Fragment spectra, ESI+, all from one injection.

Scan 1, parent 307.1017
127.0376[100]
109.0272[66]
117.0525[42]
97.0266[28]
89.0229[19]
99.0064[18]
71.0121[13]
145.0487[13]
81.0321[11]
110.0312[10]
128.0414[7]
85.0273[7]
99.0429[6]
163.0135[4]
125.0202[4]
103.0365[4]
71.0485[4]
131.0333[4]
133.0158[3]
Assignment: Composition C12H19O9+; not identified further. A better scan would help confirm this. RT = 0.4 min

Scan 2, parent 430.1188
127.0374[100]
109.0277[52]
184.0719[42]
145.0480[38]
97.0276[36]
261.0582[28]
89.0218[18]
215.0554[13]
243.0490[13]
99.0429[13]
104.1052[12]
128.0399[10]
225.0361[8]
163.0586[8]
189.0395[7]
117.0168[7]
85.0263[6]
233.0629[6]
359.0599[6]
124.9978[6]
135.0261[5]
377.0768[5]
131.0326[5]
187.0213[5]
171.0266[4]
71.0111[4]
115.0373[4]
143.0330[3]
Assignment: Unknown. RT = 0.4 min

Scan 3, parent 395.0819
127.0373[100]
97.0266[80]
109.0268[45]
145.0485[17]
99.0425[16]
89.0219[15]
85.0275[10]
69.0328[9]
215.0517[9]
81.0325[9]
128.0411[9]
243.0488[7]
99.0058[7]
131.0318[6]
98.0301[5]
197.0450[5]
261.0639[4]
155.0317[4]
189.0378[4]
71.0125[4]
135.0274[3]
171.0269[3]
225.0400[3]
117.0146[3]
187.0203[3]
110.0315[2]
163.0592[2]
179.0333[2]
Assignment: Tentative formulas, best first: C19H15N4O4S+ 0.09. RT = 0.4 min

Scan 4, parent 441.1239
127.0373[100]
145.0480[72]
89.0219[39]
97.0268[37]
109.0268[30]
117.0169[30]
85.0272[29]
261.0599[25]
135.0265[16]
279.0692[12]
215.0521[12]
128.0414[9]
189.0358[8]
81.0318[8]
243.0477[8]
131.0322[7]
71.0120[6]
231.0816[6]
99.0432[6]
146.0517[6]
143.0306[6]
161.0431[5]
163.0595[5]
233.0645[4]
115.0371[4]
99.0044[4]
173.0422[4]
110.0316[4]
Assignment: Neutral losses: C6H10O5 to 279.0692, C6H12O6 to 261.0599, C12H20O10 to 117.0169. Low-mass fragments fit 71.0120 C3H3O2+. RT = 0.3 min

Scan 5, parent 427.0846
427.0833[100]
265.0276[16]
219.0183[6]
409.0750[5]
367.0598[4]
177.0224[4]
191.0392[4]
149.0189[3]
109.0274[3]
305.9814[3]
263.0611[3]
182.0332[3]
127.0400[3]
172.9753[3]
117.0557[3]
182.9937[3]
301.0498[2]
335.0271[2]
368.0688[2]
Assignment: Neutral losses: H2O to 409.0750. Low-mass fragments fit 127.0400 C6H7O3+. RT = 0.7 min

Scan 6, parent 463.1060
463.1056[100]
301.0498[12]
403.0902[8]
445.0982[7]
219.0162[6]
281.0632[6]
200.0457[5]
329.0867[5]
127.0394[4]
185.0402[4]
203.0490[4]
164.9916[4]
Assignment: Best ion formula, uncertain: C16H24NaO14+. This ion alone may not settle the call. RT = 0.9 min

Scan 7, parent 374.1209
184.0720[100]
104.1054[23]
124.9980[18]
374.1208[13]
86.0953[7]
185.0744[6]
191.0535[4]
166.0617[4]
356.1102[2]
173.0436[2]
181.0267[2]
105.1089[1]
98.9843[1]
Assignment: Best ion formula, uncertain: C12H25NO10P+. Class: Glycerophospholipids. RT = 0.3 min.
Annotated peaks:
- 374.1208 precursor
- 184.0720 C9H12O4+•

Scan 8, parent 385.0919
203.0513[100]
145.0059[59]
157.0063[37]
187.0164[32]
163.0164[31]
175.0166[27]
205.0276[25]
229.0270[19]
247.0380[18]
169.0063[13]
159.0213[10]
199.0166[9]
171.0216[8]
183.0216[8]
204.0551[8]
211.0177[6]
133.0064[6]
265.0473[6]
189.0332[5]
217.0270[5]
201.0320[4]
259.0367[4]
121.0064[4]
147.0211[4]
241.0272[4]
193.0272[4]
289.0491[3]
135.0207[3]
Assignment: Tentative formulas, best first: C12H21N2O10S+ 0.16. Neutral losses: C6H12O6 to 205.0276. RT = 0.2 min

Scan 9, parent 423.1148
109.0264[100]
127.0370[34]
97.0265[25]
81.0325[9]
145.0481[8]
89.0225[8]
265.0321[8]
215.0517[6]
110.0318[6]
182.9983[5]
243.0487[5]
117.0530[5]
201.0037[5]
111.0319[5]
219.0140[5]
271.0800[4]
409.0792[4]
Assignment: Tentative formulas, best first: C17H19N4O9+ 0.25. Low-mass fragments fit 89.0225 C3H5O3+. RT = 0.8 min

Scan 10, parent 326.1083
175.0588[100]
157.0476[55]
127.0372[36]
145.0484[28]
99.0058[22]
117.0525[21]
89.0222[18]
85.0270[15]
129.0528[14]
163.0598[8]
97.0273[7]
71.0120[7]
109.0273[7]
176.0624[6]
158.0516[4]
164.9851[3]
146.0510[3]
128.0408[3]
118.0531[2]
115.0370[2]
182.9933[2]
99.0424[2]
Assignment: Best ion formula, uncertain: C11H20NO10+. This spectrum alone may not be enough to confirm it. RT = 0.7 min

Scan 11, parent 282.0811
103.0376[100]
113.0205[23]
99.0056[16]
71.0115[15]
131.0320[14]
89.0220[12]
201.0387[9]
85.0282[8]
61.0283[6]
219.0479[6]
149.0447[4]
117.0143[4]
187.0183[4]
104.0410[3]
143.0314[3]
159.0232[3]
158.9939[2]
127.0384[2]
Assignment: Low-mass fragments fit 85.0282 C4H5O2+, 61.0283 C2H5O2+. RT = 0.5 min

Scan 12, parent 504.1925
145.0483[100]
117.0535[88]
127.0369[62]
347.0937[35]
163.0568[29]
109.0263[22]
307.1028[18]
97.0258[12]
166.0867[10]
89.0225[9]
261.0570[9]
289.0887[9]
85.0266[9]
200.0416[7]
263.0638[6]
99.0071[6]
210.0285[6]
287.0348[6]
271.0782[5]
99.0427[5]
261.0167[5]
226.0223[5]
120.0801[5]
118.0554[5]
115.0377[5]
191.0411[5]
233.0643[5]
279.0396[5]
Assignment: Best ion formula, uncertain: C18H34NO15+. This spectrum alone may not be enough to confirm it. RT = 0.6 min

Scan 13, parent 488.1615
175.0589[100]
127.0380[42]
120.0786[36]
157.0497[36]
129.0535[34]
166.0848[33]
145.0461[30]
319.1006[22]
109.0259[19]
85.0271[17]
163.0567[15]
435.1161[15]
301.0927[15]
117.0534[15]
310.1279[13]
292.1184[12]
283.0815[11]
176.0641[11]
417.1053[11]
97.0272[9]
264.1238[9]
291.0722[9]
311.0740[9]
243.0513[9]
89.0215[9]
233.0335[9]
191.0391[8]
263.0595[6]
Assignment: Best ion formula, uncertain: C17H30NO15+. RT = 0.6 min.
Annotated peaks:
- 435.1161 C17H23O13+ (loss of 2 H2O + NH3)
- 417.1053 C17H21O12+ (loss of H9NO3)
- 319.1006 C13H19O9+ (loss of C4H11NO6)
- 310.1279 C15H20NO6+ (loss of C2H10O9)
- 292.1184 C15H18NO5+ (loss of C2H12O10)
- 291.0722 C11H15O9+ (loss of C6H15NO6)
- 264.1238 C14H18NO4+
- 263.0595 C6H15O11+
- 243.0513 C10H11O7+
- 175.0589 C7H11O5+
- 157.0497 C7H9O4+
- 127.0380 C6H7O3+

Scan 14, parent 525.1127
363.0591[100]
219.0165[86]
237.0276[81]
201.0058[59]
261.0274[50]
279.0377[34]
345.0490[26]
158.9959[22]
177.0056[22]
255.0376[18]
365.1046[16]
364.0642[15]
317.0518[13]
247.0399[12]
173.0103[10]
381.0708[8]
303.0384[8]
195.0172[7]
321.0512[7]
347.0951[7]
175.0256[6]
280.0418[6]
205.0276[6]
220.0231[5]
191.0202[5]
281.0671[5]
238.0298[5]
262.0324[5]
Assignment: Neutral losses: C6H10O5 to 363.0591, C6H12O6 to 345.0490, C12H20O10 to 201.0058. RT = 0.7 min

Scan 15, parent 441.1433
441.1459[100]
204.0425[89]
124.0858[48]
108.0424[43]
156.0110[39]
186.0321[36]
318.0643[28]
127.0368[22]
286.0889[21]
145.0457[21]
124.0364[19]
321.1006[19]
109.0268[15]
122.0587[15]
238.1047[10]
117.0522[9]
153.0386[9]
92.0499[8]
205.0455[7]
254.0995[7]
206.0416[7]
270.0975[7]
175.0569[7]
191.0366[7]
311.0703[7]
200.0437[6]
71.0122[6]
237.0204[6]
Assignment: [M+H]+ of C18H24N4O7S, probably Cc1cc(C)nc(NS(=O)(=O)c2ccc(NC3OC(CO)C(O)C(O)C3O)cc2)n1. Class: Benzene and substituted derivatives. RT = 0.8 min.
Annotated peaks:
- 441.1459 precursor
- 318.0643 C12H16NO7S+ (loss of C6H9N3)
- 311.0703 C13H15N2O5S+ (loss of C5H10N2O2)
- 286.0889 C16H16NO2S+ (loss of C2H9N3O5)
- 270.0975 C12H16NO6+ (loss of C6H9N3OS)
- 206.0416 C5H8N3O6+
- 191.0366 C7H11O4S+
- 186.0321 C6H8N3O2S+
- 175.0569 C11H11S+
- 156.0110 C6H6NO2S+
- 153.0386 C4H9O6+
- 127.0368 C4H5N3O2+•
- 122.0587 C5H6N4+•
- 109.0268 C4H3N3O+•
- 92.0499 C6H6N+
- 71.0122 C3H3O2+
Structure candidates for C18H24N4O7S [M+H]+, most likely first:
- 0.73 Cc1cc(C)nc(NS(=O)(=O)c2ccc(NC3OC(CO)C(O)C(O)C3O)cc2)n1
- 0.27 not listed

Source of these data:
Source given for the study: food metagenome
Instrument: maXis
Study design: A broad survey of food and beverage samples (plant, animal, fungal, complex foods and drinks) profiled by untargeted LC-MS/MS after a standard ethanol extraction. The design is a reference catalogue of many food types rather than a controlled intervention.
Sample: material: Hard_candy; setting: solid material, frozen; extract: ethanol-water (19:1); food category: food_source_plant; method: C18 reverse phase UHPLC, ESI positive, Bruker maXis impact HD
Title: GFOP - Food - Beverage - Data set 1
Keywords: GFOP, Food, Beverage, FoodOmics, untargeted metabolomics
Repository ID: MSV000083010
